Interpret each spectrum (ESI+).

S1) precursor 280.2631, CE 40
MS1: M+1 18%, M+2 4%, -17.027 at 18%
> 280.263 999 (C18H34NO+ (precursor))
> 263.236 653 (C18H31O+ loss of NH3)
> 95.086 471 (C7H11+ loss of C11H23NO)
> 69.070 448 (C5H9+)
> 81.070 446 (C6H9+ loss of C12H25NO)
> 245.226 397 (C18H29+ loss of H2O + NH3)
> 55.055 334 (C4H7+)
> 67.055 303 (C5H7+)
> 83.086 303 (C6H11+ loss of C12H23NO)
> 109.101 277 (C8H13+ loss of C10H21NO)
> 97.102 192 (C7H13+ loss of C11H21NO)
> 123.117 155 (C9H15+ loss of C9H19NO)
> 57.070 117 (C4H9+)
> 121.101 113 (C9H13+ loss of C9H21NO)
ID: A weak lead: FA 18:2 amide, C18H33NO, [M+H]+. (p = 0.66). Retention 430 s.

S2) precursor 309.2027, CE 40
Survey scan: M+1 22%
> 179.104 999 (C9H16NaO2+ loss of C7H14O2)
> 193.119 679 (C10H18NaO2+ loss of C6H12O2)
> 309.204 534 (C16H30NaO4+ (precursor))
> 177.088 448 (C9H14NaO2+ loss of C7H16O2)
> 69.070 370 (C5H9+)
> 57.070 287 (C4H9+)
> 83.086 274 (C6H11+)
> 55.055 266 (C4H7+)
> 293.284 262
> 97.101 207 (C7H13+)
> 275.272 188
> 96.056 159
> 81.070 151 (C6H9+)
> 95.086 144 (C7H11+)
ID: Tentative composition C16H30NaO4+. This spectrum alone may not be enough to confirm it. (p = 0.64). Retention 430 s.

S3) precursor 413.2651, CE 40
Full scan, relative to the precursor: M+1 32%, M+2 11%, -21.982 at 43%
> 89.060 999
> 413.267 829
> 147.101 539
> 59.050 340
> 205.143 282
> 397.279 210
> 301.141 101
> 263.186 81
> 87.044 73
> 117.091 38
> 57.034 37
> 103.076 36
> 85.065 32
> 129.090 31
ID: Small ions: 147.101 C7H15O3+, 89.060 C4H9O2+, 87.044 C4H7O2+, 59.050 C3H7O+. Retention 430 s.

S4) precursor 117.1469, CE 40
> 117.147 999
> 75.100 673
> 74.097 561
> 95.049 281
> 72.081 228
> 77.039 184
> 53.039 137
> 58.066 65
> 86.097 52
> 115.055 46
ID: The ion is C7H18N+. What was isolated is the M+1 isotope of that ion. Retention 430 s.

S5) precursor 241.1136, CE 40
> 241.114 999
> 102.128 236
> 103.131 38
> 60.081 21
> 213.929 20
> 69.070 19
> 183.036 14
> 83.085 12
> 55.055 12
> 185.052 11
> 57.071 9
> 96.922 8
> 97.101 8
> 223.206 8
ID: Small ions: 60.081 C3H10N+. The spectrum may be mixed. Retention 430 s.

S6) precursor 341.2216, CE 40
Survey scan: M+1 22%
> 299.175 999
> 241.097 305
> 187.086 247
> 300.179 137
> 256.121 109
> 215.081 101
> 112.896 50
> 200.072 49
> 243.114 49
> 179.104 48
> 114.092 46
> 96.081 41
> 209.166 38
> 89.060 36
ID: Tentative formulas, best first: C21H29N2O2+ 0.77. Under C21H29N2O2+: fragment formulas: 299.175 C18H23N2O2+, 243.114 C14H15N2O2+, 241.097 C14H13N2O2+, 215.081 C12H11N2O2+, 187.086 C11H11N2O+, 114.092 C6H12NO+, 96.081 C6H10N+. Neutral losses: C3H6 to 299.175. Retention 430 s.

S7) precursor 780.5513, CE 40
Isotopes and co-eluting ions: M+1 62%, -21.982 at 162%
> 146.982 999 (C2H5NaO4P+)
> 86.097 714 (C5H12N+)
> 67.055 234 (C5H7+)
> 81.070 229 (C6H9+)
> 597.484 228
> 95.086 189 (C7H11+)
> 780.547 174 (C42H80NNaO8P+ (precursor))
> 69.070 171 (C5H9+)
> 721.477 154 (C39H71NaO8P+ loss of C3H9N)
> 55.055 150 (C4H7+)
> 71.073 147
> 83.086 107 (C6H11+)
> 57.071 95 (C4H9+)
> 93.070 86 (C7H9+)
ID: Ion C42H80NNaO8P+, likely [M+Na]+ of C42H80NO8P; structure open. Class: Glycerophospholipids. (p = 0.90). Retention 430 s.

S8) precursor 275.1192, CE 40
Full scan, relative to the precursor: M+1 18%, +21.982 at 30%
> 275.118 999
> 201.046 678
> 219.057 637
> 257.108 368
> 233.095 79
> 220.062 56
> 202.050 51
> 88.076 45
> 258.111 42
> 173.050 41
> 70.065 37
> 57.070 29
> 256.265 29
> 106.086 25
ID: Tentative formulas, best first: C16H20O2P+ 0.89; C15H16FN2O2+ 0.10. Neutral losses: H2O to 257.108, C4H8 to 219.057. Retention 430 s.

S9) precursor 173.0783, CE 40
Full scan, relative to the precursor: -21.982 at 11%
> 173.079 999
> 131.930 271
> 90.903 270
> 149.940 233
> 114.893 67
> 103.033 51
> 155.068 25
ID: Reads as inorganic or metal-containing ion. (p = 0.80). Retention 430 s.

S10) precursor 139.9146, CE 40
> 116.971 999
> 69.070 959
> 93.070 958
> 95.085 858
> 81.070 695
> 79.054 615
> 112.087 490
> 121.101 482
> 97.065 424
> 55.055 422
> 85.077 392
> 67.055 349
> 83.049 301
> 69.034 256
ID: Not annotated. Retention 430 s.

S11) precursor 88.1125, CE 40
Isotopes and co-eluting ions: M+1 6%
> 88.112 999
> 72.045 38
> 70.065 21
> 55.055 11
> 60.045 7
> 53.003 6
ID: Not annotated. Retention 431 s.

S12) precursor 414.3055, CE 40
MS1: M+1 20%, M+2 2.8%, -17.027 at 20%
> 89.060 999 (C4H9O2+)
> 119.086 894 (C9H11+)
> 147.101 563 (C7H15O3+)
> 59.050 320 (C3H7O+)
> 205.143 257 (C10H21O4+)
> 397.279 149 (C19H41O8+ loss of NH3)
> 87.044 86 (C4H7O2+)
> 263.186 79
> 177.088 67
> 165.088 48
> 91.055 47 (C7H7+)
> 57.034 35
> 129.091 33
> 297.199 31
ID: Ion C19H44NO8+, likely [M+NH4]+ of C19H40O8; structure open. (p = 0.77). Retention 431 s.

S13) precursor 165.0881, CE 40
> 165.088 999 (C6H9N6+ (precursor))
> 120.081 187
> 80.948 166
> 69.045 127 (C3H5N2+ loss of C3H4N4)
> 98.072 114 (C4H8N3+ loss of C2HN3)
> 138.077 102 (C5H8N5+ loss of HCN)
> 68.025 96
> 82.040 90 (C3H4N3+ loss of C3H5N3)
> 136.062 89 (C5H6N5+ loss of CH3N)
> 123.067 73 (C5H7N4+ loss of CH2N2)
> 67.055 64
> 111.066 63 (C4H7N4+ loss of C2H2N2)
> 95.085 56
> 94.040 54 (C4H4N3+ loss of C2H5N3)
ID: Tentative composition C6H9N6+. This spectrum alone may not be enough to confirm it. (p = 0.83). Retention 431 s.

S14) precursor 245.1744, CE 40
> 203.127 999
> 81.070 405 (C6H9+ loss of C7H16O4)
> 121.101 398 (C9H13+ loss of C4H12O4)
> 93.070 398 (C7H9+ loss of C6H16O4)
> 69.070 388 (C5H9+ loss of C8H16O4)
> 139.111 327 (C9H15O+ loss of C4H10O3)
> 95.086 304 (C7H11+ loss of C6H14O4)
> 133.101 276 (C10H13+ loss of C3H12O4)
> 67.055 258 (C5H7+ loss of C8H18O4)
> 91.055 251 (C7H7+ loss of C6H18O4)
> 79.054 248 (C6H7+ loss of C7H18O4)
> 105.070 245 (C8H9+ loss of C5H16O4)
> 161.132 236 (C12H17+ loss of CH8O4)
> 185.119 235
ID: Ion C13H25O4+, likely [M+H]+ of C13H24O4; structure open. (p = 0.93) The spectrum may be mixed. Retention 431 s.

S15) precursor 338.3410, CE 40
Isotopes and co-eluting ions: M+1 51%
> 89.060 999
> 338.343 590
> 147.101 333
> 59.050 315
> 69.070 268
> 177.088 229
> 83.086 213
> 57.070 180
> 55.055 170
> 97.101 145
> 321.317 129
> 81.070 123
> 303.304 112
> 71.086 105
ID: The ion is C22H44NO+. Retention 431 s.

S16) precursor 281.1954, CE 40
> 69.070 999 (C5H9+)
> 83.086 761 (C6H11+ loss of C7H18O6)
> 55.055 622 (C4H7+)
> 265.252 595
> 97.101 580 (C7H13+ loss of C6H16O6)
> 247.241 557
> 57.070 537 (C4H9+)
> 95.086 487 (C7H11+ loss of C6H18O6)
> 81.070 469 (C6H9+)
> 135.117 285 (C10H15+ loss of C3H14O6)
> 67.055 278 (C5H7+)
> 71.086 276 (C5H11+)
> 109.101 273 (C8H13+ loss of C5H16O6)
> 121.101 238 (C9H13+ loss of C4H16O6)
ID: Tentative composition C13H29O6+. (p = 0.65) The spectrum may be mixed. Retention 431 s.

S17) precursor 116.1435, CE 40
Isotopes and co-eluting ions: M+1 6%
> 74.097 999 (C4H12N+ loss of C3H6)
> 116.143 834 (C7H18N+ (precursor))
> 70.066 55
> 75.100 41
> 72.082 22
ID: Ion C7H18N+, likely [M+H]+ of C7H17N; structure open. (p = 0.89). Retention 431 s.
Chance of each structure for C7H17N [M+H]+: Butylisopropylamine, CCCCNC(C)C (0.17); methanidyl(dipropyl)azanium, [CH2-][NH+](CCC)CCC (0.03); not listed (0.80)

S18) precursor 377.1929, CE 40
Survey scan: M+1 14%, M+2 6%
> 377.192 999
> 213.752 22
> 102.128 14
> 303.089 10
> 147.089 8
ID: The ion is C16H34KO7+. This ion alone may not settle the call. Retention 431 s.

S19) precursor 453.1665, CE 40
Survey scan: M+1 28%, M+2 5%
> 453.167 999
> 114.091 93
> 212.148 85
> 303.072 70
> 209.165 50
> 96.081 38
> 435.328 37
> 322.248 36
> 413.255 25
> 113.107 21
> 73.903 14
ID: Tentative composition C24H30KO6+. This ion alone may not settle the call. Retention 431 s.

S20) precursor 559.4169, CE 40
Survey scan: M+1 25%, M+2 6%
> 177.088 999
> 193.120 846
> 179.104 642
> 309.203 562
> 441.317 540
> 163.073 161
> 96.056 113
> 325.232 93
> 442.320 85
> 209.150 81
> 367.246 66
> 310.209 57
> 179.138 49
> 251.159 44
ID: Tentative formulas, best first: C27H55N6O6+ 0.48. Small ions: 96.056 C4H6N3+. Retention 431 s.

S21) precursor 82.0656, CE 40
> 55.055 999 (C4H7+ loss of HCN)
> 80.058 50
> 53.039 40 (C4H5+ loss of CH3N)
> 53.002 36
> 82.064 28
ID: Tentative composition C5H8N+. (p = 0.64). Retention 431 s.

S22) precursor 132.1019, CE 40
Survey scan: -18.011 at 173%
> 86.097 999 (C5H12N+ loss of CH2O2)
> 105.070 304
> 90.903 163
> 91.055 121
ID: Ion C6H14NO2+, likely [M+H]+ of C6H13NO2; structure open. (p = 0.82). Retention 431 s.
Chance of each structure for C6H13NO2 [M+H]+: Leucine, CC(C)CC(N)C(=O)O (0.27); not listed (0.73)

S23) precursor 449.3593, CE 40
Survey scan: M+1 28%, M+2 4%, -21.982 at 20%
> 449.359 999 (C26H50NaO4+ (precursor))
> 337.235 11 (C18H34NaO4+ loss of C8H16)
> 50.037 6
ID: Ion C26H50NaO4+, likely [M+Na]+ of C26H50O4; structure open. Class: Fatty Acyls. (p = 0.78). Retention 431 s.
Chance of each structure for C26H50O4 [M+Na]+: bis (2ethylhexyl) sebacate, CCCCC(CC)COC(=O)CCCCCCCCC(=O)OCC(CC)CCCC (0.16); Dioctyl sebacate, CCCCCCCCOC(=O)CCCCCCCCC(=O)OCCCCCCCC (0.12); bis(6-methylheptyl) decanedioate, CC(C)CCCCCOC(=O)CCCCCCCCC(=O)OCCCCCC(C)C (0.07); not listed (0.65)

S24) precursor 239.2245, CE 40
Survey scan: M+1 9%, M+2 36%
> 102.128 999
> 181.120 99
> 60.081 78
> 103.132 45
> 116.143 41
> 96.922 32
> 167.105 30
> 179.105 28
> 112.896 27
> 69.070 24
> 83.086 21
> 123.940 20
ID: Small ions: 102.128 C6H16N+, 60.081 C3H10N+. Retention 432 s.

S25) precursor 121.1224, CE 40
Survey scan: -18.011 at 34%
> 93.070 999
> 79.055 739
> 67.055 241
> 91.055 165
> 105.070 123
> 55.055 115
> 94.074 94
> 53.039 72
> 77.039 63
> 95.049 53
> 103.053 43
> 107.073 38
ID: No confident match or formula. Retention 432 s.

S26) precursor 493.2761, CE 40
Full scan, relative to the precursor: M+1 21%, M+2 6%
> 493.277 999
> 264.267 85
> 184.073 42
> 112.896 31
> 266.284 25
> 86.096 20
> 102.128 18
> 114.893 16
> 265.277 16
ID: Small ions: 102.128 C6H16N+, 86.096 C5H12N+. Retention 432 s.

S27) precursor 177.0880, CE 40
> 177.088 999 (C7H9N6+ (precursor))
> 69.045 260 (C3H5N2+ loss of C4H4N4)
> 96.056 170 (C4H6N3+ loss of C3H3N3)
> 55.030 74 (C2H3N2+ loss of C5H6N4)
> 80.024 67 (C3H2N3+ loss of C4H7N3)
> 123.066 55 (C5H7N4+ loss of C2H2N2)
> 148.062 44 (C6H6N5+ loss of CH3N)
> 82.040 41 (C3H4N3+ loss of C4H5N3)
> 94.040 34 (C4H4N3+ loss of C3H5N3)
> 121.101 32
> 107.085 28
> 136.062 26 (C5H6N5+ loss of C2H3N)
> 56.050 25 (C3H6N+ loss of C4H3N5)
> 93.070 22
ID: Ion C7H9N6+, likely [M+H]+ of C7H8N6; structure open. (p = 0.79). Retention 432 s.

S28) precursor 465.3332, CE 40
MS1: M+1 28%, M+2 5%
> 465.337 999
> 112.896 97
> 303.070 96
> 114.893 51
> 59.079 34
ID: The ion is C26H50KO4+. This ion alone may not settle the call. Retention 432 s.

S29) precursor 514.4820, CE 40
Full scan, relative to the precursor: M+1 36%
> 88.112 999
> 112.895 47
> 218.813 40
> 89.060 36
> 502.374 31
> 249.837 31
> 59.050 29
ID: Tentative composition C31H64NO4+. A better scan would help confirm this. (p = 0.80). Retention 432 s.

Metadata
Organism or sample type: Homo sapiens
Instrument: Thermo Q Exactive HF-X Orbitrap
Strain: SNU-668 Erastin-resistant
Material: gastric cancer cells
Method: positive ion mode
Genotype: ESRP1 knockdown (shRNA)
This injection: chromatography: Reversed phase; ACQUITY UPLC HSS T3 (100 x 2.1 mm, 1.8 µm); sample source: siESRP1_6
Title: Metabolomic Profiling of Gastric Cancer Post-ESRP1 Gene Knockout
